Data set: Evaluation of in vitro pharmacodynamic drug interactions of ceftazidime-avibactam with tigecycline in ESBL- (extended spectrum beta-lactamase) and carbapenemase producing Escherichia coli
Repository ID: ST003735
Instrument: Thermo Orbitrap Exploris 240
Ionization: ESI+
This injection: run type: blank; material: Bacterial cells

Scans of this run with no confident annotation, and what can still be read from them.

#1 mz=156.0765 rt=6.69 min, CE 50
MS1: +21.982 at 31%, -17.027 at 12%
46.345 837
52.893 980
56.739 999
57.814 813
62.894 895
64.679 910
Composition C6H10N3O2+; not identified further. A better scan would help confirm this. Some main peaks are unassigned, so the spectrum may be mixed.

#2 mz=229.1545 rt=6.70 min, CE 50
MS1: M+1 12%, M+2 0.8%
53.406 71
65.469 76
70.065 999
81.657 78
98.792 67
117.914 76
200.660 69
Composition C11H21N2O3+; not identified further. A better scan would help confirm this.
Annotated peaks: 70.065 = C4H8N+

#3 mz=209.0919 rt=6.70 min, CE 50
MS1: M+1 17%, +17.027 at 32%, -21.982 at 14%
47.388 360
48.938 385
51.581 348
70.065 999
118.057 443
Best ion formula, uncertain: C10H13N2O3+. Some main peaks are unassigned, so the spectrum may be mixed.

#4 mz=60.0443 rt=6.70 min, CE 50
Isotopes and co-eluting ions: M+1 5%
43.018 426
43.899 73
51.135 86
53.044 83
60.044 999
Composition C2H6NO+; not identified further.
Annotated peaks: 60.044 = C2H6NO+ precursor; 43.018 = C2H3O+

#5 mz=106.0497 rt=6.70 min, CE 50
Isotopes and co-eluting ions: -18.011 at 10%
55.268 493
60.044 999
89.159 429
C3H8NO3+; most likely C3H7NO3 as [M+H]+. No structure assigned. A better scan would help confirm this.
Candidates for C3H7NO3 [M+H]+, with the chance of each: SERINE, NC(CO)C(=O)O 0.23; not listed 0.77
Annotated peaks: 60.044 = C2H6NO+

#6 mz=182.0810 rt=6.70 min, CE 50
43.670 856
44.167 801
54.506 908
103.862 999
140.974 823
Composition C9H12NO3+; not identified further. A better scan would help confirm this. Some main peaks are unassigned, so the spectrum may be mixed. The spectrum may be mixed.

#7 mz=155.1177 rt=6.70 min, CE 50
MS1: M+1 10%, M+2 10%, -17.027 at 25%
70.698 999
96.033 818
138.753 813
Composition C8H15N2O+; not identified further. A better scan would help confirm this. Some main peaks are unassigned, so the spectrum may be mixed.

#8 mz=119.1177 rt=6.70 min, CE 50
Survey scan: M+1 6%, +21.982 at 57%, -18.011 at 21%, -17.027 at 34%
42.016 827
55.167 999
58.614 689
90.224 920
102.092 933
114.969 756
C5H15N2O+; most likely C5H14N2O as [M+H]+. No structure assigned. Some main peaks are unassigned, so the spectrum may be mixed.

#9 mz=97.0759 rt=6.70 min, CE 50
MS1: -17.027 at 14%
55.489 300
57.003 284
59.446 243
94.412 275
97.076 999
Composition C5H9N2+; not identified further. A better scan would help confirm this. Some main peaks are unassigned, so the spectrum may be mixed.

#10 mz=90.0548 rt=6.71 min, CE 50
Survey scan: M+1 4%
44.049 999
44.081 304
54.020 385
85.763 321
Composition C3H8NO2+; not identified further. A better scan would help confirm this. Some main peaks are unassigned, so the spectrum may be mixed.

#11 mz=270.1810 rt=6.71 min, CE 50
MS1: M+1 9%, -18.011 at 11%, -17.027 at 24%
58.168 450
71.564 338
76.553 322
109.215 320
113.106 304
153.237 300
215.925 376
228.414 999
Composition C13H24N3O3+; not identified further. A better scan would help confirm this. Some main peaks are unassigned, so the spectrum may be mixed.

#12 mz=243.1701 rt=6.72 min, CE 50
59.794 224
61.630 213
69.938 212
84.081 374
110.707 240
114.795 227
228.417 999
Composition C12H23N2O3+; not identified further. A better scan would help confirm this. Some main peaks are unassigned, so the spectrum may be mixed. The spectrum may be mixed.

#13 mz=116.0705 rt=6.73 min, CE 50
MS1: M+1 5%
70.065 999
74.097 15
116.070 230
[M+H]+ of C5H9NO2; a weak lead is Proline, O=C(O)C1CCCN1 or something close to it. Class: Carboxylic acids and derivatives.
Candidates for C5H9NO2 [M+H]+, with the chance of each: Proline, O=C(O)C1CCCN1 0.45; not listed 0.55
Annotated peaks: 116.070 = C5H10NO2+ precursor; 70.065 = C4H8N+

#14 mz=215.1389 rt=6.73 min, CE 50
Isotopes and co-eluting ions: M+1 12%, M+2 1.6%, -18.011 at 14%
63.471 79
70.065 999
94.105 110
[M+H]+ of C10H18N2O3; probably H-Pro-Val-OH, CC(C)C(NC(=O)C1CCCN1)C(=O)O or a near isomer. Class: Carboxylic acids and derivatives. A better scan would help confirm this.
Candidates for C10H18N2O3 [M+H]+, with the chance of each: H-Pro-Val-OH, CC(C)C(NC(=O)C1CCCN1)C(=O)O 0.73; not listed 0.27
Annotated peaks: 70.065 = C4H8N+

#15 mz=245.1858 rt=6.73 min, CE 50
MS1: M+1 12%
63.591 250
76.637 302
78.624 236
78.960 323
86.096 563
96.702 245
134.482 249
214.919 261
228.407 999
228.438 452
Composition C12H25N2O3+; not identified further. A better scan would help confirm this. Some main peaks are unassigned, so the spectrum may be mixed.

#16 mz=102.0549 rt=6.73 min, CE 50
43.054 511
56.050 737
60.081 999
C4H8NO2+; most likely C4H7NO2 as [M+H]+. No structure assigned. The spectrum may be mixed.
Annotated peaks: 56.050 = C3H6N+; 43.054 = C3H7+

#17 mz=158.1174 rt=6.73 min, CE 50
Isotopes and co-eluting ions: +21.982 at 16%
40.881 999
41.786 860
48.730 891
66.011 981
Composition C8H16NO2+; not identified further. A better scan would help confirm this. Some main peaks are unassigned, so the spectrum may be mixed.

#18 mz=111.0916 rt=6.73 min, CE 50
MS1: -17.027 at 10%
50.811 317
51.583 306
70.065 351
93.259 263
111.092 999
Composition C6H11N2+; not identified further. Another ion of the same compound would help confirm this.

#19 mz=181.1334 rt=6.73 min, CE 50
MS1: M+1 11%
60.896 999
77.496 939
Composition C10H17N2O+; not identified further. A better scan would help confirm this. Some main peaks are unassigned, so the spectrum may be mixed.

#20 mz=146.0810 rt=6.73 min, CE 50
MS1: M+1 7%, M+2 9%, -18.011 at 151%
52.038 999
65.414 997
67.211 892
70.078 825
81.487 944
Composition C6H12NO3+; not identified further. Another ion of the same compound would help confirm this. Some main peaks are unassigned, so the spectrum may be mixed.

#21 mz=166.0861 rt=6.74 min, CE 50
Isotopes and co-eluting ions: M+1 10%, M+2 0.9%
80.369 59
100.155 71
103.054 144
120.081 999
[M+H]+ of C9H11NO2, probably Phenylalanine, NC(Cc1ccccc1)C(=O)O. Class: Carboxylic acids and derivatives. A better scan would help confirm this.
Candidates for C9H11NO2 [M+H]+, with the chance of each: Phenylalanine, NC(Cc1ccccc1)C(=O)O 0.89; not listed 0.11
Annotated peaks: 120.081 = C8H10N+ phenylalanine immonium; 103.054 = C8H7+

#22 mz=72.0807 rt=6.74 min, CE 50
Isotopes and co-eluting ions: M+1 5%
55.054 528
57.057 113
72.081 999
Composition C4H10N+; not identified further. May be an in-source fragment.
Annotated peaks: 72.081 = C4H10N+ precursor; 55.054 = C4H7+

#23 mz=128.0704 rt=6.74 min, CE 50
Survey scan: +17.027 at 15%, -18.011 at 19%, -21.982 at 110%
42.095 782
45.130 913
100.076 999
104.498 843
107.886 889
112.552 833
Composition C6H10NO2+; not identified further. A better scan would help confirm this. Some main peaks are unassigned, so the spectrum may be mixed.

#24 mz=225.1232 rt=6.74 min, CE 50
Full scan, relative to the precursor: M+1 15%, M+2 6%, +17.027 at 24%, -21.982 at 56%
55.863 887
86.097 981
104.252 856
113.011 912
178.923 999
Composition C11H17N2O3+; not identified further. A better scan would help confirm this. Some main peaks are unassigned, so the spectrum may be mixed.

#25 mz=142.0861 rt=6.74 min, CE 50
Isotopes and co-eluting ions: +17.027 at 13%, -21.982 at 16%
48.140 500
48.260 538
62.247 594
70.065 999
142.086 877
Composition C7H12NO2+; not identified further. A better scan would help confirm this.

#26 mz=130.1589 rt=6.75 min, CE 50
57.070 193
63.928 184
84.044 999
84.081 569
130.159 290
Best ion formula, uncertain: C8H20N+. A better scan would help confirm this. Some main peaks are unassigned, so the spectrum may be mixed. The spectrum may be mixed.

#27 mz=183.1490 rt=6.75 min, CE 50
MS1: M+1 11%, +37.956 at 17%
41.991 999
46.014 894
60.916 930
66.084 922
Best ion formula, uncertain: C10H19N2O+. May be an in-source fragment. Some main peaks are unassigned, so the spectrum may be mixed.

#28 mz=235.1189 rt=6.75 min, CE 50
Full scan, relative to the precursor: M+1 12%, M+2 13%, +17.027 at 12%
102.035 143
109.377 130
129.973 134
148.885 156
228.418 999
Composition C11H15N4O2+; not identified further. A better scan would help confirm this. Some main peaks are unassigned, so the spectrum may be mixed.

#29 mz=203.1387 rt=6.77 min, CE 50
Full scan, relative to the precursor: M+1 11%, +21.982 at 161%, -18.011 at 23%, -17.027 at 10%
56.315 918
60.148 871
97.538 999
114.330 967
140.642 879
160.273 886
Composition C9H19N2O3+; not identified further. A better scan would help confirm this. Some main peaks are unassigned, so the spectrum may be mixed.
